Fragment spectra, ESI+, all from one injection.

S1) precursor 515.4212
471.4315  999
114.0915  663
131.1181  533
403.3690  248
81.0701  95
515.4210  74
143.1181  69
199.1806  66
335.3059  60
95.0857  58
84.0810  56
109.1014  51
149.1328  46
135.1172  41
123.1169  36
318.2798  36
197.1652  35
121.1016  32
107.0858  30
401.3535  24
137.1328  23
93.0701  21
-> Fragments with one fitting formula: 109.1014 C8H13+, 95.0857 C7H11+, 84.0810 C5H10N+, 81.0701 C6H9+. tR 10.2 min.

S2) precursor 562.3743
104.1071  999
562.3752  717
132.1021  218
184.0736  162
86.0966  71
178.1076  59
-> Fragments with one fitting formula: 104.1071 C5H14NO+, 86.0966 C5H12N+. Commonly read as 104.1071 (choline), though other structures fit. tR 10.1 min.

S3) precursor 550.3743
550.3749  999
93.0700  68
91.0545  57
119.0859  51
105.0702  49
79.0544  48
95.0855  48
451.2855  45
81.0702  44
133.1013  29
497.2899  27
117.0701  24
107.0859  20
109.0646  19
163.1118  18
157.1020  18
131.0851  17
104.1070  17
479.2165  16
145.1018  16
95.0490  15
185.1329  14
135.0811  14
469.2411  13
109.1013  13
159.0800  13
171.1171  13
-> Fragments with one fitting formula: 171.1171 C13H15+, 135.0811 C9H11O+, 133.1013 C10H13+, 131.0851 C10H11+, 119.0859 C9H11+, 117.0701 C9H9+, 109.1013 C8H13+, 107.0859 C8H11+, 105.0702 C8H9+, 104.1070 C5H14NO+, 95.0855 C7H11+, 93.0700 C7H9+, 91.0545 C7H7+, 81.0702 C6H9+, 79.0544 C6H7+. Commonly read as 104.1070 (choline), 91.0545 (benzyl or tropylium), though other structures fit. tR 10.3 min.

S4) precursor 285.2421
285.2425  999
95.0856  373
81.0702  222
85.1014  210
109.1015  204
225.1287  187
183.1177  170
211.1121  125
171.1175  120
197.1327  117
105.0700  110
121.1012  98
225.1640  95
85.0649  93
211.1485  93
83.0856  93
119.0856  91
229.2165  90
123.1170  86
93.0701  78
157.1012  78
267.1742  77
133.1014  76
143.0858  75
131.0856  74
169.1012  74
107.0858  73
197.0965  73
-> Fragments with one fitting formula: 123.1170 C9H15+, 109.1015 C8H13+, 95.0856 C7H11+, 85.1014 C6H13+, 83.0856 C6H11+, 81.0702 C6H9+. tR 10.0 min.

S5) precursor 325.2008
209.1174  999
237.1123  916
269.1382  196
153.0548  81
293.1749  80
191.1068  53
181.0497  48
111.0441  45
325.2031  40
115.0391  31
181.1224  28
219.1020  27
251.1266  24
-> No annotation. tR 10.1 min.

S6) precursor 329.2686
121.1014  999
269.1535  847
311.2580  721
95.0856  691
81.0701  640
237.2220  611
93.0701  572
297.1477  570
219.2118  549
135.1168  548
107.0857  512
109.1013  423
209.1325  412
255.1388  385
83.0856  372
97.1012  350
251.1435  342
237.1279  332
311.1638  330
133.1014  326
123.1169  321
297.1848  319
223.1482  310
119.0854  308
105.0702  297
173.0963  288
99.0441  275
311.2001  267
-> Fragments with one fitting formula: 123.1169 C9H15+, 121.1014 C9H13+, 119.0854 C9H11+, 109.1013 C8H13+, 107.0857 C8H11+, 105.0702 C8H9+, 97.1012 C7H13+, 95.0856 C7H11+, 93.0701 C7H9+, 83.0856 C6H11+, 81.0701 C6H9+. tR 10.1 min.

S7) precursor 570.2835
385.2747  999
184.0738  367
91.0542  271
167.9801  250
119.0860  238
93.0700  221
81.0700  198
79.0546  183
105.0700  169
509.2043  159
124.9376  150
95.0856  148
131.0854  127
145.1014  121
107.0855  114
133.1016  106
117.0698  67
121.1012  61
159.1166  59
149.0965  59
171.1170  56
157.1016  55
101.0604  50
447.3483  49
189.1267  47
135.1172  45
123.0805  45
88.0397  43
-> Fragments with one fitting formula: 171.1170 C13H15+, 159.1166 C12H15+, 149.0965 C10H13O+, 133.1016 C10H13+, 131.0854 C10H11+, 121.1012 C9H13+, 119.0860 C9H11+, 117.0698 C9H9+, 107.0855 C8H11+, 105.0700 C8H9+, 95.0856 C7H11+, 93.0700 C7H9+, 91.0542 C7H7+, 81.0700 C6H9+, 79.0546 C6H7+. Commonly read as 91.0542 (benzyl or tropylium), though other structures fit. tR 9.9 min.

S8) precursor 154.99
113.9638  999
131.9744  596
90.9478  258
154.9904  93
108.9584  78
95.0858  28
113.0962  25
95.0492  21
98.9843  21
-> Reads as inorganic or metal-containing ion. (p = 0.80). tR 10.2 min.

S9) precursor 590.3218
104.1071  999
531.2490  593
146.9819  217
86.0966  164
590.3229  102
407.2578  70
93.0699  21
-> Fragments with one fitting formula: 104.1071 C5H14NO+, 86.0966 C5H12N+. Commonly read as 104.1071 (choline), though other structures fit. tR 10.0 min.

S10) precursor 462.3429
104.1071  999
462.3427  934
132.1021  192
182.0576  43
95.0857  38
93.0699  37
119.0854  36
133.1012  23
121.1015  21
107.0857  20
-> Fragments with one fitting formula: 104.1071 C5H14NO+. Commonly read as 104.1071 (choline), though other structures fit. tR 9.9 min.

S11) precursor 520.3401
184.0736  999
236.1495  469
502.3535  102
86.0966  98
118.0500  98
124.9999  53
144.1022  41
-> Fragments with one fitting formula: 118.0500 C4H8NO3+, 86.0966 C5H12N+. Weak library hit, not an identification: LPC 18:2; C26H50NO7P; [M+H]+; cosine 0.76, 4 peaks. tR 10.0 min.

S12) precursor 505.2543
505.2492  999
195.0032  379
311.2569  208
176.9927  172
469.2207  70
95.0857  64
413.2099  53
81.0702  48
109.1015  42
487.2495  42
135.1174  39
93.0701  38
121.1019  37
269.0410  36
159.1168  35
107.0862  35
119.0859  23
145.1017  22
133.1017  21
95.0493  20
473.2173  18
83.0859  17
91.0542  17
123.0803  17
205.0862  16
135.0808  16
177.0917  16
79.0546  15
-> Fragments with one fitting formula: 159.1168 C12H15+, 135.1174 C10H15+, 133.1017 C10H13+, 121.1019 C9H13+, 119.0859 C9H11+, 109.1015 C8H13+, 107.0862 C8H11+, 95.0857 C7H11+, 93.0701 C7H9+, 81.0702 C6H9+. tR 10.1 min.

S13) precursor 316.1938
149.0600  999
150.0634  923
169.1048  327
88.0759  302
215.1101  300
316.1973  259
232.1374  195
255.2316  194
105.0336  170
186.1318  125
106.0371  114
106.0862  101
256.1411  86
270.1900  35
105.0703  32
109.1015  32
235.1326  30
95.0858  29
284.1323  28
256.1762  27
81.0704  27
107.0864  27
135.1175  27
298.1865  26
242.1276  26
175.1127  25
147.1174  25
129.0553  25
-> Fragments with one fitting formula: 106.0862 C4H12NO2+, 88.0759 C4H10NO+. tR 9.9 min.

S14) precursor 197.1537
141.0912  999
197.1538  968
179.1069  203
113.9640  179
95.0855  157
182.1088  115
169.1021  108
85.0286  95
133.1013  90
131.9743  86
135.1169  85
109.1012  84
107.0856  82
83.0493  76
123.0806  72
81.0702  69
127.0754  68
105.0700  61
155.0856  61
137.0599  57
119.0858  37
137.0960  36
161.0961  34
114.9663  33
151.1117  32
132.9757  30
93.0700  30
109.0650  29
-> Fragments with one fitting formula: 135.1169 C10H15+, 109.1012 C8H13+, 107.0856 C8H11+, 95.0855 C7H11+, 85.0286 C4H5O2+, 81.0702 C6H9+. tR 9.9 min.

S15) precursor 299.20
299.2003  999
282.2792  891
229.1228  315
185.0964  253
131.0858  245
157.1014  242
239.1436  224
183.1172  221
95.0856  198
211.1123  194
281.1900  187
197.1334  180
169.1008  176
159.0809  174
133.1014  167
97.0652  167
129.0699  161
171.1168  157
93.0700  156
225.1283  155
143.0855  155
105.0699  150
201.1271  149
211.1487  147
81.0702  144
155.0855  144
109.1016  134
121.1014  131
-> Fragments with one fitting formula: 171.1168 C13H15+, 169.1008 C13H13+, 155.0855 C12H11+, 143.0855 C11H11+, 133.1014 C10H13+, 131.0858 C10H11+, 129.0699 C10H9+, 121.1014 C9H13+, 109.1016 C8H13+, 105.0699 C8H9+, 97.0652 C6H9O+, 95.0856 C7H11+, 93.0700 C7H9+, 81.0702 C6H9+. tR 10.2 min.

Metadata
Source given for the study: environmental samples
Mass spectrometer: Q Exactive
Preparation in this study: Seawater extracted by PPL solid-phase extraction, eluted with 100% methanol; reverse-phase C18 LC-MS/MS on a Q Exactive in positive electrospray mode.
Material: seawater dissolved organic matter
Extract: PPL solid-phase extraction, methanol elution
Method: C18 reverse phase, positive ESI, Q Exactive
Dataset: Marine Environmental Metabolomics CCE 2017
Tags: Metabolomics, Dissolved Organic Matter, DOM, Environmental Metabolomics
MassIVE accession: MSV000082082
